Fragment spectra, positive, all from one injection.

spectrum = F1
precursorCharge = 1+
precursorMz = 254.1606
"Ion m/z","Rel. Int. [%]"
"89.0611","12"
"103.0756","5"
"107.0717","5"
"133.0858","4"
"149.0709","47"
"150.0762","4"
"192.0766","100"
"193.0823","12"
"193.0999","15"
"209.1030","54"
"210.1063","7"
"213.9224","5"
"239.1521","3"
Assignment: Mass differences fit C2H7N to 209.1030. Small ions: 89.0611 C4H9O2+. RT = 0.6 min

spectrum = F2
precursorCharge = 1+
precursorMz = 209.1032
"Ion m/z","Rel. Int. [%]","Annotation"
"147.0551","4",""
"149.0708","27","C8H9N2O+ (loss of CH4N2O)"
"175.0502","10",""
"175.0864","37",""
"192.0765","100","C9H10N3O2+ (loss of NH3)"
"193.0799","12",""
"193.0971","46",""
"209.1034","4","precursor"
Assignment: Likely formula C9H12N4O2 ([M+H]+, ion C9H13N4O2+). Confidence 0.72. RT = 0.6 min.
Structure candidates for C9H12N4O2 [M+H]+, most likely first: 41% [3-(carbamoylamino)-4-methylphenyl]urea, Cc1ccc(NC(N)=O)cc1NC(N)=O | 3% [3-(carbamoylamino)-2-methylphenyl]urea, Cc1c(NC(N)=O)cccc1NC(N)=O | 56% none of these

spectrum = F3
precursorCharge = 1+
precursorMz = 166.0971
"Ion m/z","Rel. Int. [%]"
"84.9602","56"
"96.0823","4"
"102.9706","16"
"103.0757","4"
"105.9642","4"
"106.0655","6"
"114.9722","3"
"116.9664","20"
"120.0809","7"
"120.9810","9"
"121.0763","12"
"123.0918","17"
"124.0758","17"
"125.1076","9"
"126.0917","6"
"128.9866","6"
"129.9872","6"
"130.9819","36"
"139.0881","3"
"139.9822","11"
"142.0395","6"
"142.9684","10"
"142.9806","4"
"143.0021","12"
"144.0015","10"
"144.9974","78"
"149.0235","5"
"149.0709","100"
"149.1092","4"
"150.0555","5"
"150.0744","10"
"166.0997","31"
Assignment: Likely formula C8H11N3O ([M+H]+, ion C8H12N3O+). Some main peaks are unassigned, so the spectrum may be mixed. RT = 0.6 min

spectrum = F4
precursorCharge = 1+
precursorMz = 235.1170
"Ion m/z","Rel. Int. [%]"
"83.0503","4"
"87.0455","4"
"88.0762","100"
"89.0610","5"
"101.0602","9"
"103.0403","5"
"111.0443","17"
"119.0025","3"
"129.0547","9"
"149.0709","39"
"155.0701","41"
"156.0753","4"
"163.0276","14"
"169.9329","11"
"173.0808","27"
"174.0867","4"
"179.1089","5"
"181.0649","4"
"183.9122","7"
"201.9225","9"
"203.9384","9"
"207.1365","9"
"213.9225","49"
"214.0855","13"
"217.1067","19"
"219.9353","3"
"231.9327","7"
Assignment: Best ion formula, uncertain: C10H19O6+. Some main peaks are unassigned, so the spectrum may be mixed. RT = 0.7 min

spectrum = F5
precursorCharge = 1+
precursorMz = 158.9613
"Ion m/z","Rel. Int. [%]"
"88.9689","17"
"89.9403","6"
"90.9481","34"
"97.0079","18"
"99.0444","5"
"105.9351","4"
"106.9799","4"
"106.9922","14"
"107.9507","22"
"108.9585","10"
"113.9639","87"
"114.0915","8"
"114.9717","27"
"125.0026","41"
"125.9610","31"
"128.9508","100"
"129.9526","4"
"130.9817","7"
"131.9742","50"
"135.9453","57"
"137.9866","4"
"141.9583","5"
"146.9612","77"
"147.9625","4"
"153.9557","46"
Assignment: Reads as inorganic or metal-containing ion. Confidence 0.80. RT = 0.7 min

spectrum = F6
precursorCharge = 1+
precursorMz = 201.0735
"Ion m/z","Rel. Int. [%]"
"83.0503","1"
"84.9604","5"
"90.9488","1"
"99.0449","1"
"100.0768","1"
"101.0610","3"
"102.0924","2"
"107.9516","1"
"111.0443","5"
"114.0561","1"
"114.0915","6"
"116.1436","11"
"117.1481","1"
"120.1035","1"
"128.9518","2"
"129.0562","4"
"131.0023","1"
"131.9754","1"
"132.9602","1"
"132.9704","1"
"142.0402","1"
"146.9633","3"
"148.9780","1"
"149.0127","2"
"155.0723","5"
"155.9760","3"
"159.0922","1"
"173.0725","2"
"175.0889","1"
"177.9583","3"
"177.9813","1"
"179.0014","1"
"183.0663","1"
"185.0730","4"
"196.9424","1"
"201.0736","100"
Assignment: Unassigned. RT = 0.7 min

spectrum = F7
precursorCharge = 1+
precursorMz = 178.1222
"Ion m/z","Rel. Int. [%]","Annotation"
"88.0229","3",""
"89.0610","5",""
"91.0546","16","C7H7+ (loss of C4H9NO)"
"103.0403","3",""
"117.0562","6",""
"119.0493","53","C8H7O+ (loss of C3H9N)"
"120.0543","4",""
"121.0657","2","C8H9O+ (loss of C3H7N)"
"123.0924","2",""
"132.1034","3",""
"133.0778","4",""
"135.0552","8",""
"135.0934","3",""
"149.0729","3",""
"155.9767","11",""
"161.0729","13",""
"163.0523","3",""
"163.0886","4",""
"172.9523","12",""
"174.9848","13",""
"178.1250","100","precursor"
Assignment: Composition C11H16NO+; not identified further. A better scan would help confirm this. Confidence 0.98. RT = 0.7 min.
Structure candidates for C11H16NO [M]+, most likely first: 28% (2-formylphenyl)methyl-trimethylazanium, C[N+](C)(C)Cc1ccccc1C=O | 14% trimethyl-(4-methylbenzoyl)azanium, Cc1ccc(C(=O)[N+](C)(C)C)cc1 | 4% (3-formylphenyl)methyl-trimethylazanium, C[N+](C)(C)Cc1cccc(C=O)c1 | 4% [(E)-2-(4-hydroxyphenyl)ethenyl]-trimethylazanium, C[N+](C)(C)C=Cc1ccc(O)cc1 | 50% none of these

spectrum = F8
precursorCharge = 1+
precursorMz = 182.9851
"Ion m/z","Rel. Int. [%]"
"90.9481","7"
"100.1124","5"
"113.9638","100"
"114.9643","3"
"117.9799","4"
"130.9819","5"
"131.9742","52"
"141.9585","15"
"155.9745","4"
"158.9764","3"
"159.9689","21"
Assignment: Reads as inorganic or metal-containing ion. Confidence 0.80. RT = 0.7 min

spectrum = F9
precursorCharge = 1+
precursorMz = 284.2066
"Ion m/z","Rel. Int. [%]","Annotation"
"85.1025","3",""
"87.0453","5","C4H7O2+"
"89.0602","67","C4H9O2+"
"90.0641","4",""
"103.0403","4","C4H7O3+"
"123.0937","4",""
"133.0875","59",""
"151.0974","3",""
"177.1135","10",""
"195.1240","7","C8H19O5+ (loss of C4H11NO)"
"196.1364","19","C11H18NO2+ (loss of CH12O4)"
"239.1486","100","C10H23O6+ (loss of C2H7N)"
"240.1558","12",""
"259.0066","3",""
Assignment: [M+NH4]+ of C12H26O6; best candidate, uncertain: 3,6,9,12,15-Pentaoxaheptadecan-1-ol, CCOCCOCCOCCOCCOCCO. Class: Organooxygen compounds. Confidence 0.54. RT = 0.7 min.
Structure candidates for C12H26O6 [M+NH4]+, most likely first: 54% 3,6,9,12,15-Pentaoxaheptadecan-1-ol, CCOCCOCCOCCOCCOCCO | 46% none of these

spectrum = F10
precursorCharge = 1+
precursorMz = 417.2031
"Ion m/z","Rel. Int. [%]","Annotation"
"101.0612","3",""
"111.0455","14","C6H7O2+"
"129.0560","3",""
"140.0693","9",""
"141.1812","3",""
"149.0720","6","C8H9N2O+"
"155.0723","31",""
"173.0696","3",""
"173.0835","15",""
"175.0519","3",""
"192.0765","100","C9H10N3O2+"
"193.0823","6",""
"205.7788","3",""
"209.1036","58","C9H13N4O2+"
"210.1093","4",""
"217.1102","16","C11H13N4O+"
"289.0459","14","C9H5N8O4+"
Assignment: Best ion formula, uncertain: C18H25N8O4+. Another ion of the same compound would help confirm this. Confidence 0.52. RT = 0.8 min

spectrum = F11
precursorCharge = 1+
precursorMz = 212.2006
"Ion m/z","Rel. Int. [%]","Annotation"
"81.0668","2",""
"81.0712","10","C6H9+"
"83.0866","4","C6H11+"
"84.9611","3",""
"88.0771","19","C4H10NO+"
"99.0817","3","C6H11O+"
"110.0975","3","C7H12N+"
"112.1135","2","C7H14N+"
"114.0924","3","C6H12NO+ (loss of C7H14)"
"114.1280","17","C7H16N+ (loss of C6H10O)"
"129.0944","2",""
"130.1243","8","C7H16NO+ (loss of C6H10)"
"137.1086","3",""
"142.0404","3",""
"149.0721","4",""
"150.0757","7",""
"155.0723","3",""
"169.9345","3",""
"183.9154","3",""
"195.0873","2",""
"196.1719","8","C12H22NO+ (loss of CH4)"
"201.9254","4",""
"203.9404","3",""
"206.8470","2",""
"212.2005","100","precursor"
Assignment: Likely formula C13H25NO ([M+H]+, ion C13H26NO+). Confidence 0.82. RT = 0.8 min

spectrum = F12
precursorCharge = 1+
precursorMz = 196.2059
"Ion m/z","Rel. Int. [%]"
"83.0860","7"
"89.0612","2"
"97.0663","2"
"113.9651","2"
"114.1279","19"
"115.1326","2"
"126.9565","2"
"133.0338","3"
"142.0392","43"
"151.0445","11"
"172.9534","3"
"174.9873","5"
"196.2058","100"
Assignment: Best ion formula, uncertain: C13H26N+. A better scan would help confirm this. RT = 0.8 min

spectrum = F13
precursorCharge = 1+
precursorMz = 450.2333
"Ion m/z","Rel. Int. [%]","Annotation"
"83.0503","5","C5H7O+"
"111.0443","12","C6H7O2+"
"127.0768","3",""
"155.0701","100",""
"156.0737","9",""
"173.0808","24","C8H13O4+"
"217.1068","18","C10H17O5+"
"389.1812","10","C18H29O9+ (loss of C2H7NO)"
"433.2065","83","C20H33O10+ (loss of NH3)"
"434.2100","25",""
Assignment: [M+NH4]+ of C20H32O10, probably 1,4,7,14,17,20-hexaoxacyclohexacosane-8,13,21,26-tetrone, O=C1CCCCC(=O)OCCOCCOC(=O)CCCCC(=O)OCCOCCO1. Class: Carboxylic acids and derivatives. Confidence 0.74. RT = 0.8 min.
Structure candidates for C20H32O10 [M+NH4]+, most likely first: 74% 1,4,7,14,17,20-hexaoxacyclohexacosane-8,13,21,26-tetrone, O=C1CCCCC(=O)OCCOCCOC(=O)CCCCC(=O)OCCOCCO1 | 26% none of these

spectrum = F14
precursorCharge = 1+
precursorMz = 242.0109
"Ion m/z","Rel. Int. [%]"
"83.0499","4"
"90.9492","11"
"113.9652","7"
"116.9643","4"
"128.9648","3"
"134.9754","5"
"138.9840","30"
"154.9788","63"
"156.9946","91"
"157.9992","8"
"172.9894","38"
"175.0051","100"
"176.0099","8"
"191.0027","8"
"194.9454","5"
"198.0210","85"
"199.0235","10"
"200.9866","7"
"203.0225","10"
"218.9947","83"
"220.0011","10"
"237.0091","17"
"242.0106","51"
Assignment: Likely iron adduct ion: FeC8H12NO4+. Confidence 0.91. RT = 0.8 min

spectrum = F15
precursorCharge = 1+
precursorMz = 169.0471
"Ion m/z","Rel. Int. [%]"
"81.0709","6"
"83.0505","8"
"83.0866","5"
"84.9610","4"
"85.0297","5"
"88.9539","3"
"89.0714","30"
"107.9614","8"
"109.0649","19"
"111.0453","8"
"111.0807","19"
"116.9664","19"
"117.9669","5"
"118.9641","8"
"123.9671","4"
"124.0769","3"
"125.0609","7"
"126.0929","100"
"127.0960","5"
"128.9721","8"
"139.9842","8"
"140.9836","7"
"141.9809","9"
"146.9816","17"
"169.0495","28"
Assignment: Best ion formula, uncertain: C6H10NaO4+. Some main peaks are unassigned, so the spectrum may be mixed. RT = 0.9 min

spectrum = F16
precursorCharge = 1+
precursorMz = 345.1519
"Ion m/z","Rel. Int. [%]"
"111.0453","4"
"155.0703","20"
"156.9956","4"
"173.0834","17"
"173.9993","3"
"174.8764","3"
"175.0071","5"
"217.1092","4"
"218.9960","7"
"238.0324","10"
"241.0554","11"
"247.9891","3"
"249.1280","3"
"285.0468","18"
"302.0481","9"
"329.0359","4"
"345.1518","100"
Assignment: Best ion formula, uncertain: C14H26NaO8+. Another ion of the same compound would help confirm this. RT = 0.9 min

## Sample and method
Sample origin: Homo sapiens
Mass spectrometer: Q Exactive
Study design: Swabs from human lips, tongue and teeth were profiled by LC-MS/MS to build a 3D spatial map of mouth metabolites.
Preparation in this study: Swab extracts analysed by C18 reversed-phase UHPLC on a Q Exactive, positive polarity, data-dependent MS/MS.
Material: mouth swab
Method: C18 RP-UHPLC, Q Exactive, positive mode
Project: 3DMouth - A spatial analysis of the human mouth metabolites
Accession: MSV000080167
